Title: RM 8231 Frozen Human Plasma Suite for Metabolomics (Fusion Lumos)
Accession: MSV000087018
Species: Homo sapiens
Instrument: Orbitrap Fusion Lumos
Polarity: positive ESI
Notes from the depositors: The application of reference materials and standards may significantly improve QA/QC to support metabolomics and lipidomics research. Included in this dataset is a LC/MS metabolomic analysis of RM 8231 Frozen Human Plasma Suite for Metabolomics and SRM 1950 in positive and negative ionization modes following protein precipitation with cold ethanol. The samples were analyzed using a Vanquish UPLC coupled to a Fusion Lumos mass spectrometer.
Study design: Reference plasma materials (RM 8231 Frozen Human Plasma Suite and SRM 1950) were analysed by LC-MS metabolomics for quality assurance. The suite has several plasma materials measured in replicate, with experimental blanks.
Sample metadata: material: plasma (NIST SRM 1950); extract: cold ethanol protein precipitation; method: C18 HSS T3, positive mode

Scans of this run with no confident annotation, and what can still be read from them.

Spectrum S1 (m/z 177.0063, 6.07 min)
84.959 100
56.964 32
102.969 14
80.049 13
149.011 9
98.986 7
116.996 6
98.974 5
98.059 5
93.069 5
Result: Likely calcium adduct ion: CaC4H9O5+.

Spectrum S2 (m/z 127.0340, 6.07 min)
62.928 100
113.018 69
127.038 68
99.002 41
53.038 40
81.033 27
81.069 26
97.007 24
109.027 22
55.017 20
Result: Losses from the precursor: C2H4 to 99.002. Fragments with one fitting formula: 53.038 C4H5+. Formula: undetermined. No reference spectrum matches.

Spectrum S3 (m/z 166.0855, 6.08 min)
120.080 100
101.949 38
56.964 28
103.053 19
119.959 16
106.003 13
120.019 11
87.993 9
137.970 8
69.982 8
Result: [M+H]+ of C9H11NO2; best candidate, uncertain: Phenylalanine, NC(Cc1ccccc1)C(=O)O.
Annotated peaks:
- m/z 103.053 C8H7+
- m/z 120.019 C7H4O2+•
- m/z 120.080 C8H10N+
Possible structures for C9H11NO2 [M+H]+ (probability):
- Phenylalanine, NC(Cc1ccccc1)C(=O)O (58%)
- something else (42%)

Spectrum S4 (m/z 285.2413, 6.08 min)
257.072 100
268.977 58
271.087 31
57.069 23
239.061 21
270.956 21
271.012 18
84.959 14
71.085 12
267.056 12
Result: The ion is C17H33O3+. This scan alone may not settle the call. Some main peaks are unassigned, so the spectrum may be mixed.

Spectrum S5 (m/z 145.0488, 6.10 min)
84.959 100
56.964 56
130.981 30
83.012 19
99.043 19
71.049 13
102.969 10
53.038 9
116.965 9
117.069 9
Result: The ion is C6H9O4+. Some main peaks are unassigned, so the spectrum may be mixed.

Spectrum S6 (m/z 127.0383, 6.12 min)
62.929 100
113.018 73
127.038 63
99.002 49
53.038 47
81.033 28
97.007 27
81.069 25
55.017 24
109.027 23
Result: Ion formula probably C6H7O3+. Some main peaks are unassigned, so the spectrum may be mixed.

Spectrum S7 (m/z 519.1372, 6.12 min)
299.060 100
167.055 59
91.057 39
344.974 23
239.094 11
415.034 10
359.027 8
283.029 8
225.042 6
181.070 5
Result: Likely siloxane background ion.

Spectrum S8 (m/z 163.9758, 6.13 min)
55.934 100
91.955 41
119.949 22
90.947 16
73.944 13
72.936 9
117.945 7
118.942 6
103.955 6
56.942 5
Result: Likely inorganic or metal-containing ion.

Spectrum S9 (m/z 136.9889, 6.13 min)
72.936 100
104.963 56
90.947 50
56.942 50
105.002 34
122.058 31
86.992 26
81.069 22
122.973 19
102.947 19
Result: Likely iron adduct ion: FeC2H9O3+.

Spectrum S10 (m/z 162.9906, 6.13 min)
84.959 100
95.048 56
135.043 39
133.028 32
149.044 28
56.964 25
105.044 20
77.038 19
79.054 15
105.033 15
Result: Likely calcium adduct ion: CaC3H7O5+.

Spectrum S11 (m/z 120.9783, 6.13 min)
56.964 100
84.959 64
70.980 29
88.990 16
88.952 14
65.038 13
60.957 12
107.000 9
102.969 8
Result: Losses from the precursor: CH4O to 88.952, C2H4O2 to 60.957. Formula: undetermined. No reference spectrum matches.

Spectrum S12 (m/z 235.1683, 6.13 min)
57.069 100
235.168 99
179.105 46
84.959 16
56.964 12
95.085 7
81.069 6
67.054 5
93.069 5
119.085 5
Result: [M+H]+ of C15H22O2; a weak lead is 3,5-Ditert-butyl-4-hydroxybenzaldehyde, CC(C)(C)c1cc(C=O)cc(C(C)(C)C)c1O or something close to it.
Annotated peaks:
- m/z 57.069 C4H9+
- m/z 67.054 C5H7+
- m/z 81.069 C6H9+
- m/z 93.069 C7H9+
- m/z 95.085 C7H11+
- m/z 119.085 C9H11+
- m/z 179.105 C11H15O2+
- m/z 235.168 C15H23O2+ precursor
Possible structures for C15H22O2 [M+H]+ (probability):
- 3,5-Ditert-butyl-4-hydroxybenzaldehyde, CC(C)(C)c1cc(C=O)cc(C(C)(C)C)c1O (36%)
- 3,5-Di-tert-butylsalicylaldehyde, CC(C)(C)c1cc(C=O)c(O)c(C(C)(C)C)c1 (12%)
- something else (52%)

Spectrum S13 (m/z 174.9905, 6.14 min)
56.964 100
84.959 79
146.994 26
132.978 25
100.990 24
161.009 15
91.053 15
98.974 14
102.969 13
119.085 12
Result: Losses from the precursor: C2H2O3 to 100.990. Formula: undetermined. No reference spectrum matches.

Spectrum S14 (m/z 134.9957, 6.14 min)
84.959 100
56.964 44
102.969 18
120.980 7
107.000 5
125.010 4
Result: Likely calcium adduct ion: CaC2H7O4+.

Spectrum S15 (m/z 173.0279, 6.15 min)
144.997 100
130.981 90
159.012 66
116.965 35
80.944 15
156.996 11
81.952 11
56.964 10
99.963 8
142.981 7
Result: Likely inorganic or metal-containing ion.
